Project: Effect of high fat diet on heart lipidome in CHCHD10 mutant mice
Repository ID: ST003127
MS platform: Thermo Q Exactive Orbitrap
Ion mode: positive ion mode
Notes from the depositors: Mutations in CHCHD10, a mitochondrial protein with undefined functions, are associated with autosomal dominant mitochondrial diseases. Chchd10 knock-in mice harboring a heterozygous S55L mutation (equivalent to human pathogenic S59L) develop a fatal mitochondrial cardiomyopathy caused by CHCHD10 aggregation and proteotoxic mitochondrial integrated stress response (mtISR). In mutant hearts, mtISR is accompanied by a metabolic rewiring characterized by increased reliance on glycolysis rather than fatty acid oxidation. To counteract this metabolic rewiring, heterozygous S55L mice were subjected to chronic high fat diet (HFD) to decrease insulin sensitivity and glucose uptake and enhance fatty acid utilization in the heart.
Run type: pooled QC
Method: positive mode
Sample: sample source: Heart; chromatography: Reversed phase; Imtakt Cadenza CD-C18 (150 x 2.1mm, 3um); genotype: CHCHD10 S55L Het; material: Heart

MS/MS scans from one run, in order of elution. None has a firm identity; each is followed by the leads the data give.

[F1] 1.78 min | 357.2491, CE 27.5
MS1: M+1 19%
{70.065|10 = C4H8N+;72.081|95 = C4H10N+;84.081|28 = C5H10N+;101.107|8 = C5H13N2+;115.039|15 = C5H7O3+;124.076|18 = C7H10NO+;129.102|11 = C6H13N2O+;142.086|60 = C7H12NO2+;152.071|25 = C8H10NO2+;170.081|26 = C8H12NO3+;229.154|107 = C11H21N2O3+;242.149|19 = C11H20N3O3+;298.176|29 = C14H24N3O4+ loss of C3H9N;357.249|999 = precursor}
ID: C17H33N4O4+; most likely C17H32N4O4 as [M+H]+. No structure assigned. This spectrum alone may not be enough to confirm it.

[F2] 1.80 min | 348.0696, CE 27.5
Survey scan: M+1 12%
{97.028|35;136.062|999 = C5H6N5+;137.045|20;348.068|28 = precursor}
ID: Tentatively adenosine 5'-monophosphate, Nc1ncnc2c1ncn2C1OC(COP(=O)(O)O)C(O)C1O (C10H14N5O7P, [M+H]+). Class: Purine nucleotides.
Chance of each structure for C10H14N5O7P [M+H]+: adenosine 5'-monophosphate, Nc1ncnc2c1ncn2C1OC(COP(=O)(O)O)C(O)C1O: 58% | 3'-AMP, Nc1ncnc2c1ncn2C1OC(CO)C(OP(=O)(O)O)C1O: 3% | something else: 39%

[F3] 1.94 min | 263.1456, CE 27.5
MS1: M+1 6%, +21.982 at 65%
{85.028|15;90.055|53 = C3H8NO2+;132.077|999 = C4H10N3O2+}
ID: Ion formula C8H19N6O4+; adduct and structure open. This scan alone may not settle the call.

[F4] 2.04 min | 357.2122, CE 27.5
{72.081|192 = C4H10N+;84.081|74 = C5H10N+;124.075|64 = C7H10NO+;142.086|168 = C7H12NO2+;152.070|84 = C8H10NO2+;170.081|87 = C8H12NO3+;185.960|79;192.014|67;201.933|107;229.154|392 = C11H21N2O3+;298.139|75 = C13H20N3O5+ loss of C3H9N;298.176|63 = C14H24N3O4+ loss of C2H5NO;340.186|78 = C16H26N3O5+ loss of NH3;357.211|999 = precursor}
ID: Ion formula probably C16H29N4O5+. The spectrum may be mixed.

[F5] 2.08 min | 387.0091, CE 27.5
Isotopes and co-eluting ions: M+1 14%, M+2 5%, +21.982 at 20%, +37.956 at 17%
{132.076|101 = C4H10N3O2+;134.984|999;137.046|118 = C5H5N4O+;142.948|90;147.065|58 = C6H11O4+;163.977|82;175.001|884;176.830|58;201.933|914;204.122|110;222.029|73;223.971|414;250.972|917 = C5H9KO7P+;387.008|571 = precursor}
ID: Tentatively Inosine-5'-monophosphate, O=c1nc[nH]c2c1ncn2C1OC(COP(=O)(O)O)C(O)C1O (C10H13N4O8P, [M+K]+). Class: Purine nucleotides.
Chance of each structure for C10H13N4O8P [M+K]+: Inosine-5'-monophosphate, O=c1nc[nH]c2c1ncn2C1OC(COP(=O)(O)O)C(O)C1O: 63% | something else: 37%

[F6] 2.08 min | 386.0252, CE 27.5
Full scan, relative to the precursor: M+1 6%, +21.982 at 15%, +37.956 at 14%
{98.984|337;109.028|124 = C6H5O2+;119.010|128;120.966|230;126.022|100;127.039|263 = C6H7O3+;134.027|113;136.061|96 = C5H6N5+;174.017|213;174.038|739;201.933|357;222.988|999;234.997|136;243.026|142}
ID: Ion formula probably C10H14KN5O7P+. This ion alone may not settle the call.

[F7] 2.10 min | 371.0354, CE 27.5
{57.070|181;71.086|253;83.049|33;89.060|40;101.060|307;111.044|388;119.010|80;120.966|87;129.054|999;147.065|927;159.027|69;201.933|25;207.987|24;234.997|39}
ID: Reads as magnesium adduct ion (MgC15H11N2O8+). The spectrum may be mixed.

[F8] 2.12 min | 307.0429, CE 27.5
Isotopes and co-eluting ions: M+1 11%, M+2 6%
{104.107|44;153.139|11;162.021|13;174.979|14;175.001|999 = C5H4KN4O+;175.119|56;179.048|15;307.043|595 = precursor}
ID: Tentatively Inosine, O=c1nc[nH]c2c1ncn2C1OC(CO)C(O)C1O (C10H12N4O5, [M+K]+). This ion alone may not settle the call.

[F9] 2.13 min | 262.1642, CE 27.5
{60.081|210 = C3H10N+;85.028|999 = C4H5O2+;90.055|31;101.023|22;101.060|17;103.039|60 = C4H7O3+;132.077|567;144.102|49 = C7H14NO2+;145.049|247 = C6H9O4+;185.044|22;185.081|44 = C9H13O4+ loss of C3H11NO;203.055|91;203.091|24;262.164|774 = precursor}
ID: A weak lead: CAR 5:0;O, C12H23NO5, [M+H]+. The spectrum may be mixed.

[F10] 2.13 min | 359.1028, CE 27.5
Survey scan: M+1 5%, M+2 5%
{86.096|42 = C5H12N+;88.021|38;117.054|83 = C5H9O3+;132.048|31;132.077|136;159.059|90 = C6H11N2OS+;184.097|49 = C9H14NO3+;212.852|53;243.087|78;243.116|72;261.098|19;261.126|999 = C11H21N2O3S+ loss of H3PO4;285.097|19;359.101|273 = precursor}
ID: Tentatively Phosphopantetheine, CC(C)(COP(=O)(O)O)C(O)C(=O)NCCC(=O)NCCS (C11H23N2O7PS, [M+H]+). Class: Organic phosphoric acids and derivatives.
Chance of each structure for C11H23N2O7PS [M+H]+: Phosphopantetheine, CC(C)(COP(=O)(O)O)C(O)C(=O)NCCC(=O)NCCS: 51% | 4'-Phosphopantetheine, CC(C)(COO[PH](=O)O)C(O)C(=O)NCCC(=O)NCCS: 13% | something else: 36%

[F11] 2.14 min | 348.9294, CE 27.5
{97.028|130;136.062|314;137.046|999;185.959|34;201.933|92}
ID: Small ions: 137.046 C5H5N4O+, 136.062 C5H6N5+, 97.028 C5H5O2+. Often a marker: 136.062 (protonated adenine); isomers are possible. No formula scored well. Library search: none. The spectrum may be mixed.

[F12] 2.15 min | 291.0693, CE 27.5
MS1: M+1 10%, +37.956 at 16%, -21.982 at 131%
{159.028|999 = C5H4N4NaO+;291.069|59 = precursor}
ID: Tentatively Inosine, O=c1nc[nH]c2c1ncn2C1OC(CO)C(O)C1O (C10H12N4O5, [M+Na]+). Class: Purine nucleosides. This scan alone may not settle the call.
Chance of each structure for C10H12N4O5 [M+Na]+: Inosine, O=c1nc[nH]c2c1ncn2C1OC(CO)C(O)C1O: 69% | Allopurinol riboside, OCC1OC(n2ncc3c(O)ncnc32)C(O)C1O: 4% | something else: 27%

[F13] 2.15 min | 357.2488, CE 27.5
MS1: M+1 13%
{70.065|37 = C4H8N+;72.081|116 = C4H10N+;84.081|31 = C5H10N+;112.050|55 = C4H6N3O+;124.076|25 = C7H10NO+;142.086|100 = C7H12NO2+;152.070|57 = C8H10NO2+;170.081|46 = C8H12NO3+;229.154|215 = C11H21N2O3+;242.149|23 = C11H20N3O3+;298.139|33;298.176|28 = C14H24N3O4+ loss of C3H9N;340.186|43;357.249|999 = precursor}
ID: Ion formula probably C17H33N4O4+. This spectrum alone may not be enough to confirm it.

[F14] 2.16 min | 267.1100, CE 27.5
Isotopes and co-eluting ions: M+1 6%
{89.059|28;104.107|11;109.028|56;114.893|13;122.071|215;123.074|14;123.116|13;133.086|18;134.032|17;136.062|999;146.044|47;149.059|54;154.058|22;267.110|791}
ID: Small ions: 136.062 C5H6N5+, 122.071 C6H8N3+, 109.028 C6H5O2+. Often a marker: 136.062 (protonated adenine); isomers are possible. No formula scored well. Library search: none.

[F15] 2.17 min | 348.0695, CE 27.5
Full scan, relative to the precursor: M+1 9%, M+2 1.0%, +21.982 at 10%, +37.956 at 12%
{97.028|43 = C5H5O2+;136.062|999 = C5H6N5+;137.046|26;201.934|12;348.070|35 = precursor}
ID: Tentatively adenosine 5'-monophosphate, Nc1ncnc2c1ncn2C1OC(COP(=O)(O)O)C(O)C1O (C10H14N5O7P, [M+H]+). Class: Purine nucleotides.
Chance of each structure for C10H14N5O7P [M+H]+: adenosine 5'-monophosphate, Nc1ncnc2c1ncn2C1OC(COP(=O)(O)O)C(O)C1O: 58% | 3'-AMP, Nc1ncnc2c1ncn2C1OC(CO)C(OP(=O)(O)O)C1O: 3% | something else: 39%

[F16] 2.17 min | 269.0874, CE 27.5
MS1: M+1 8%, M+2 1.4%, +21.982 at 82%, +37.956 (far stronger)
{136.062|107;137.046|999 = C5H5N4O+}
ID: [M+H]+ of C10H12N4O5; probably Inosine, O=c1nc[nH]c2c1ncn2C1OC(CO)C(O)C1O or a near isomer. Class: Purine nucleosides.
Chance of each structure for C10H12N4O5 [M+H]+: Inosine, O=c1nc[nH]c2c1ncn2C1OC(CO)C(O)C1O: 37% | Allopurinol riboside, OCC1OC(n2ncc3c(O)ncnc32)C(O)C1O: 8% | something else: 55%

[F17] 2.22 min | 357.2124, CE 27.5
{70.065|51 = C4H8N+;72.081|200 = C4H10N+;84.081|67 = C5H10N+;112.050|101 = C4H6N3O+;124.075|68 = C7H10NO+;142.086|138 = C7H12NO2+;152.070|92 = C8H10NO2+;170.081|84 = C8H12NO3+;229.154|338 = C11H21N2O3+;242.150|41 = C11H20N3O3+;298.139|64 = C13H20N3O5+ loss of C3H9N;298.176|75 = C14H24N3O4+ loss of C2H5NO;340.186|75 = C16H26N3O5+ loss of NH3;357.211|999 = precursor}
ID: Ion formula probably C16H29N4O5+. The spectrum may be mixed.

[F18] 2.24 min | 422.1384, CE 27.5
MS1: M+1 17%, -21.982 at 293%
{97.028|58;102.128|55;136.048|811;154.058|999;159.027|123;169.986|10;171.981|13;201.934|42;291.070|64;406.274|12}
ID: Small ions: 102.128 C6H16N+, 97.028 C5H5O2+. No formula scored well. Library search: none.

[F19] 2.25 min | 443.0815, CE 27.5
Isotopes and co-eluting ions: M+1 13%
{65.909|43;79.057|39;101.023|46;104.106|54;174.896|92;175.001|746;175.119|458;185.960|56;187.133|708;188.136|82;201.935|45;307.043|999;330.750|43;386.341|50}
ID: Small ions: 104.106 C5H14NO+. No formula scored well. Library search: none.

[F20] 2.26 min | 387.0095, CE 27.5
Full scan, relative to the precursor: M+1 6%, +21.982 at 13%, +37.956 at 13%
{70.065|148 = C4H8N+;87.044|178 = C4H7O2+;89.060|610 = C4H9O2+;129.055|244 = C6H9O3+;134.984|840;136.063|180;147.065|164 = C6H11O4+;175.001|578;201.933|262;250.971|999 = C5H9KO7P+;272.170|159;387.010|230 = precursor}
ID: Tentatively Inosine-5'-monophosphate, O=c1nc[nH]c2c1ncn2C1OC(COP(=O)(O)O)C(O)C1O (C10H13N4O8P, [M+K]+). Class: Purine nucleotides.
Chance of each structure for C10H13N4O8P [M+K]+: Inosine-5'-monophosphate, O=c1nc[nH]c2c1ncn2C1OC(COP(=O)(O)O)C(O)C1O: 64% | something else: 36%

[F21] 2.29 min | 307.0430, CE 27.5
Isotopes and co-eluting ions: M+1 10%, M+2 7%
{104.107|17;153.138|31;175.001|999 = C5H4KN4O+;175.119|79;176.040|11;176.122|16;307.043|599 = precursor}
ID: Tentatively Inosine, O=c1nc[nH]c2c1ncn2C1OC(CO)C(O)C1O (C10H12N4O5, [M+K]+). This ion alone may not settle the call.

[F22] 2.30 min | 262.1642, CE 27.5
{60.081|234 = C3H10N+;85.028|999 = C4H5O2+;90.055|34;101.023|33;103.039|72 = C4H7O3+;132.077|749;144.102|61 = C7H14NO2+;145.049|229 = C6H9O4+;170.081|30;185.044|32;185.081|45 = C9H13O4+ loss of C3H11NO;203.055|124;203.091|32;262.164|728 = precursor}
ID: A weak lead: CAR 5:0;O, C12H23NO5, [M+H]+. The spectrum may be mixed.

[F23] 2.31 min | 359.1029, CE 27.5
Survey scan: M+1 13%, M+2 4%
{86.096|235 = C5H12N+;87.100|76;132.077|201;142.087|20;159.059|42 = C6H11N2OS+;168.962|26;184.096|24;196.878|37;208.058|21;212.852|43;243.115|35;261.126|999 = C11H21N2O3S+ loss of H3PO4;301.323|19;359.103|339 = precursor}
ID: Tentatively Phosphopantetheine, CC(C)(COP(=O)(O)O)C(O)C(=O)NCCC(=O)NCCS (C11H23N2O7PS, [M+H]+). Class: Organic phosphoric acids and derivatives.
Chance of each structure for C11H23N2O7PS [M+H]+: Phosphopantetheine, CC(C)(COP(=O)(O)O)C(O)C(=O)NCCC(=O)NCCS: 50% | 4'-Phosphopantetheine, CC(C)(COO[PH](=O)O)C(O)C(=O)NCCC(=O)NCCS: 13% | something else: 37%

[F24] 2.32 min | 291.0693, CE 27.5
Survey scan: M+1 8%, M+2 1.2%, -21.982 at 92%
{159.028|999 = C5H4N4NaO+;291.070|62 = precursor}
ID: C10H12N4NaO5+; most likely C10H12N4O5 as [M+Na]+. No structure assigned. This scan alone may not settle the call.
Chance of each structure for C10H12N4O5 [M+Na]+: Inosine, O=c1nc[nH]c2c1ncn2C1OC(CO)C(O)C1O: 33% | Allopurinol riboside, OCC1OC(n2ncc3c(O)ncnc32)C(O)C1O: 4% | something else: 63%

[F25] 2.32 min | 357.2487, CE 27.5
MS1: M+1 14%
{70.065|30 = C4H8N+;72.081|101 = C4H10N+;84.081|43 = C5H10N+;112.050|72 = C4H6N3O+;115.039|34 = C5H7O3+;124.075|29 = C7H10NO+;142.086|89 = C7H12NO2+;152.070|40 = C8H10NO2+;170.081|50 = C8H12NO3+;229.154|197 = C11H21N2O3+;298.139|37;298.175|34 = C14H24N3O4+ loss of C3H9N;340.187|49;357.250|999 = precursor}
ID: Ion formula probably C17H33N4O4+. This spectrum alone may not be enough to confirm it.

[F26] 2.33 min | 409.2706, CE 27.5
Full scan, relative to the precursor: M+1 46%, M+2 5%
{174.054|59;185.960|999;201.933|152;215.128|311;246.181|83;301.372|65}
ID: Ion formula C22H42KO4+; adduct and structure open. This ion alone may not settle the call.

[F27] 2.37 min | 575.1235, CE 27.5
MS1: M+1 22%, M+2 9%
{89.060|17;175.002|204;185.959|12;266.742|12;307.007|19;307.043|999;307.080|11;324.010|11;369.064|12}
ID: Tentative formulas, best first: C31H24N2NaO6S+ (95% of fragment height). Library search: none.

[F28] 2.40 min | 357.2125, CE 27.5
{70.065|56 = C4H8N+;72.081|192 = C4H10N+;84.081|76 = C5H10N+;112.051|134 = C4H6N3O+;115.039|70 = C5H7O3+;124.076|47 = C7H10NO+;142.086|120 = C7H12NO2+;152.070|61 = C8H10NO2+;170.081|75 = C8H12NO3+;229.154|313 = C11H21N2O3+;298.139|64 = C13H20N3O5+ loss of C3H9N;298.176|47 = C14H24N3O4+ loss of C2H5NO;340.187|58 = C16H26N3O5+ loss of NH3;357.212|999 = precursor}
ID: Ion formula probably C16H29N4O5+. The spectrum may be mixed.

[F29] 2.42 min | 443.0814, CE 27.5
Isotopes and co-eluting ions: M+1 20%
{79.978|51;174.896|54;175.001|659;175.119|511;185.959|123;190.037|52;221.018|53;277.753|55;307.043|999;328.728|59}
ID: No formula scored well. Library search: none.
